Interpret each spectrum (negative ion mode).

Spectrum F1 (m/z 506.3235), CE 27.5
84.0817[4](C5H10N-)  123.0450[45](C7H7O2-)  130.0872[100](C6H12NO2-)  157.1347[6](C8H17N2O-)  181.0980[8](C9H13N2O2-)  197.1658[68](C11H21N2O-)  253.1921[5](C14H25N2O2-)  268.1430[6]  338.2811[25](C19H36N3O2-)  382.2712[27](C20H36N3O4-)  506.3242[67](precursor)
Best ion formula, uncertain: C27H44N3O6-. (p = 0.79).

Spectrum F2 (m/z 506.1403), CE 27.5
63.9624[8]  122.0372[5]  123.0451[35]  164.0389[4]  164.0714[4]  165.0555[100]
By mass alone: 123.0451 C7H7O2-. Tentative formulas, best first: C26H24N3O6S- 0.10. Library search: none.

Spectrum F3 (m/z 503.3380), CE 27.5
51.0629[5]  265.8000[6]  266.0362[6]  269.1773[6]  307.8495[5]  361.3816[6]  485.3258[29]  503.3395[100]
Composition C30H47O6-; not identified further.

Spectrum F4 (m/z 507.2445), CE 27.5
59.0137[55](C2H3O2-)  61.0578[5]  71.0137[57](C3H3O2-)  73.0296[11](C3H5O2-)  83.1049[5]  85.0294[34](C4H5O2-)  89.0243[27](C3H5O3-)  95.0138[8](C5H3O2-)  101.0243[46](C4H5O3-)  104.0779[5]  113.0240[26](C5H5O3-)  145.0657[10](C10H9O-)  161.0457[9](C6H9O5-)  267.0663[13](C16H11O4-)  269.0818[8](C16H13O4-)  281.0817[22]  282.0884[7]  315.1810[41](C16H27O6-)  320.1085[6]  447.1764[23]  447.2276[100]  459.1817[76]  489.1901[8]
Composition C23H39O12-; not identified further. (p = 0.99).

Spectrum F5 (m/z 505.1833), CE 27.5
108.0217[7]  123.0451[37](C7H7O2-)  127.0514[15](C5H7N2O2-)  128.0352[9](C5H6NO3-)  145.0618[10](C5H9N2O3-)  153.0307[6](C6H5N2O3-)  164.0352[27](C8H6NO3-)  166.0504[3]  167.0343[3]  177.0429[3]  178.0512[11](C9H8NO3-)  192.0670[10](C10H10NO3-)  233.0933[3](C12H13N2O3-)  236.0804[84](C11H12N2O4-•)  251.1038[50](C12H15N2O4-)  277.0830[26](C13H13N2O5-)  295.0934[4](C13H15N2O6-)  487.1733[5](C24H27N2O9-)  505.1832[100](precursor)
Best ion formula, uncertain: C24H29N2O10-. (p = 0.58).

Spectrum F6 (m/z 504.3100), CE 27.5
156.0013[5]  307.2646[100](C20H35O2-)  398.1492[5]  500.6628[5]  504.3086[26](precursor)
Likely the lipid LPE 20:2 (C25H48NO7P, [M-H]-). (p = 0.82).

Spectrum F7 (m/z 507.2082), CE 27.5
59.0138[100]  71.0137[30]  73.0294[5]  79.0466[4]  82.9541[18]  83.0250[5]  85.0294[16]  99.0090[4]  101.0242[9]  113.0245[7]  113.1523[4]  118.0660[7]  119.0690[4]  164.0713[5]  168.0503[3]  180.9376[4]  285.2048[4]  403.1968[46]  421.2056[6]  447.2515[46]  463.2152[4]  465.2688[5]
By mass alone: 118.0660 C8H8N-, 113.0245 C5H5O3-, 101.0242 C4H5O3-, 85.0294 C4H5O2-, 71.0137 C3H3O2-, 59.0138 C2H3O2-. Formula: undetermined. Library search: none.

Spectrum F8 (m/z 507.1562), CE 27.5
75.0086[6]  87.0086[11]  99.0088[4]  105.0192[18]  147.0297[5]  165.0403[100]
By mass alone: 105.0192 C3H5O4-, 87.0086 C3H3O3-, 75.0086 C2H3O3-. Formula: undetermined. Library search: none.

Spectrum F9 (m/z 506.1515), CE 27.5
58.0409[3]  59.0137[23](C2H3O2-)  66.0194[2]  71.0137[27](C3H3O2-)  73.0293[4](C3H5O2-)  85.0294[4](C4H5O2-)  87.0088[3](C3H3O3-)  89.0244[19](C3H5O3-)  97.0295[10](C5H5O2-)  101.0245[19](C4H5O3-)  113.0243[16](C5H5O3-)  119.0345[5](C4H7O4-)  120.0453[15](C7H6NO-)  125.0606[10](C7H9O2-)  131.0346[12](C5H7O4-)  138.0559[23](C7H8NO2-)  161.0453[14](C6H9O5-)  164.0353[47](C8H6NO3-)  208.1098[4]  209.1133[4]  221.0663[14](C8H13O7-)  252.0990[19]  253.0999[6]  300.1093[12](C13H18NO7-)  481.3868[3]  506.1519[100](precursor)
Likely formula C20H29NO14 ([M-H]-, ion C20H28NO14-). (p = 0.80).

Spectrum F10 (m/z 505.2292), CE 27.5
59.0137[17](C2H3O2-)  101.0244[4]  209.1183[100](C12H17O3-)  253.0916[9]  445.2073[6](C21H33O10-)
Best ion formula, uncertain: C23H37O12-. (p = 0.64).

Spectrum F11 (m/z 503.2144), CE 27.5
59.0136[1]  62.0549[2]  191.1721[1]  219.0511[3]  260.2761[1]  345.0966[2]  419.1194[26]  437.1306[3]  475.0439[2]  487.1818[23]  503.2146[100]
Tentative formulas, best first: C23H35O12- 0.82. Under C23H35O12-: peaks explained: 487.1818 C22H31O12-, 419.1194 C17H23O12-, 219.0511 C8H11O7-, 59.0136 C2H3O2-. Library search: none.

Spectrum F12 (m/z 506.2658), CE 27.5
59.0138[8](C2H3O2-)  91.0552[11](C7H7-)  118.0661[39](C8H8N-)  147.0449[11](C9H7O2-)  158.0972[7](C11H12N-)  432.2277[8]  446.2453[100](C27H32N3O3-)
Best ion formula, uncertain: C29H36N3O5-. (p = 0.80).

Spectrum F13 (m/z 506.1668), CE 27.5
102.0559[6](C4H8NO2-)  108.0215[12](C6H4O2-•)  111.9828[2]  123.0450[48](C7H7O2-)  128.0352[22](C5H6NO3-)  146.0456[3](C5H8NO4-)  152.0112[9](C7H4O4-•)  166.0522[2]  167.0347[52](C8H7O4-)  177.0435[2]  178.0507[7](C9H8NO3-)  192.0666[9](C10H10NO3-)  193.0732[2]  208.0976[2](C11H14NO3-)  218.0452[3]  219.0549[2]  234.0764[3]  251.0802[15](C12H13NO5-•)  252.0878[10](C12H14NO5-)  266.1028[8]  377.1237[8](C19H21O8-)  462.3203[2]  490.2897[2]  506.1665[100](precursor)
Best ion formula, uncertain: C24H28NO11-. (p = 0.83).

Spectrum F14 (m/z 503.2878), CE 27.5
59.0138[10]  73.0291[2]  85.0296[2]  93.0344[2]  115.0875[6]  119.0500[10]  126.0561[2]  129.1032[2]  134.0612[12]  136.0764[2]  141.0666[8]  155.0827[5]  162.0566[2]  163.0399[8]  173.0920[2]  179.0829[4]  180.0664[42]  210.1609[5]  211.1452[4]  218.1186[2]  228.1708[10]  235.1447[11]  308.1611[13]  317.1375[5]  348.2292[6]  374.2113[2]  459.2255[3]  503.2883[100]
By mass alone: 155.0827 C7H11N2O2-, 119.0500 C8H7O-, 115.0875 C5H11N2O-, 59.0138 C2H3O2-. Formula: undetermined. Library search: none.

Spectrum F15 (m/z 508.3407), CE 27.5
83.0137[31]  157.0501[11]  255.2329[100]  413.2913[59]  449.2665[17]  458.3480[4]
Mass differences fit C3H9N to 449.2665. By mass alone: 83.0137 C4H3O2-. Formula: undetermined. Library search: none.

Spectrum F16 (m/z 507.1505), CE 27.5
59.0137[33](C2H3O2-)  71.0138[18](C3H3O2-)  73.0294[26](C3H5O2-)  85.0296[4]  89.0241[9](C3H5O3-)  101.0242[24](C4H5O3-)  113.0245[9](C5H5O3-)  241.0505[16](C14H9O4-)  253.0502[4]  255.0663[9](C15H11O4-)  256.0743[24](C15H12O4-•)  268.0743[11](C16H12O4-•)  271.0970[9]  283.0612[5](C16H11O5-)  296.0689[19](C17H12O5-•)  297.0403[42](C16H9O6-)  300.0645[22](C16H12O6-•)  312.0641[56](C17H12O6-•)  314.0778[10]  315.0879[81](C17H15O6-)  327.0874[100](C18H15O6-)  345.0974[19](C18H17O7-)  419.1922[12]  463.1584[3]  463.2187[44]  507.1444[5]
Tentatively Pomegralignan, COc1cc(C2Oc3c(OC)cc(C(=O)OC4OC(CO)C(O)C(O)C4O)cc3C2CO)ccc1O or a related isomer (C24H28O12, [M-H]-). (p = 0.52).

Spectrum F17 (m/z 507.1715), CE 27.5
59.0138[39](C2H3O2-)  71.0136[27](C3H3O2-)  73.0293[17](C3H5O2-)  85.0292[4](C4H5O2-)  87.0085[18](C3H3O3-)  89.0244[45](C3H5O3-)  101.0243[40](C4H5O3-)  113.0241[25](C5H5O3-)  119.0347[15](C4H7O4-)  121.0654[4](C8H9O-)  139.0765[33](C8H11O2-)  165.0556[5](C9H9O3-)  179.0556[3](C6H11O6-)  239.0360[3]  271.0610[43](C15H11O5-)  285.0767[11]  286.0840[10]  323.0979[14](C12H19O10-)  341.1092[14](C12H21O11-)  345.0965[29]  441.6851[2]  460.4961[2]  463.2190[24]  507.1707[100](precursor)
Best ion formula, uncertain: C21H31O14-. (p = 0.86).
Possible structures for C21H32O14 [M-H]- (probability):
  6'-O-bea-Glucosylaucubin, OCC1=CCC2C=COC(OC3OC(O)(COC4OC(CO)C(O)C(O)C4O)C(O)C(O)C3O)C12 (17%)
  OCC1OC(OCC2(O)C(O)C(O)C(OC3OC=CC4CC=CC43)OC2(O)CO)C(O)C(O)C1O (15%)
  something else (68%)

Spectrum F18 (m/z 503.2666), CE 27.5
58.0297[11](C2H4NO-)  59.0138[3](C2H3O2-)  74.0246[13](C2H4NO2-)  110.0607[2](C6H8NO-)  116.0505[15](C8H6N-)  124.0765[6](C7H10NO-)  130.0662[1](C9H8N-)  137.9921[1]  142.0659[2](C10H8N-)  157.0766[6](C10H9N2-)  159.0927[2](C10H11N2-)  186.0564[1](C11H8NO2-)  203.0822[19](C11H11N2O2-)  219.1503[10](C13H19N2O-)  239.1197[1](C15H15N2O-)  374.2080[5](C20H28N3O4-)  503.2667[100](precursor)
Likely formula C29H36N4O4 ([M-H]-, ion C29H35N4O4-). Likely class: Carboxylic acids and derivatives. (p = 0.73).

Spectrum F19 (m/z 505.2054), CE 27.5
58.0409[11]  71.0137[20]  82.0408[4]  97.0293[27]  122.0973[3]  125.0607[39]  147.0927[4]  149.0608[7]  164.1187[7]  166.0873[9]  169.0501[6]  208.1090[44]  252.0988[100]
The ion at 252.0988 would be the monomer if this is a proton-bound dimer. By mass alone: 125.0607 C7H9O2-, 97.0293 C5H5O2-, 71.0137 C3H3O2-. Formula: undetermined. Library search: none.

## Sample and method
Source given for the study: Selaginella moellendorffii
Acquired on: Q Exactive
Dataset: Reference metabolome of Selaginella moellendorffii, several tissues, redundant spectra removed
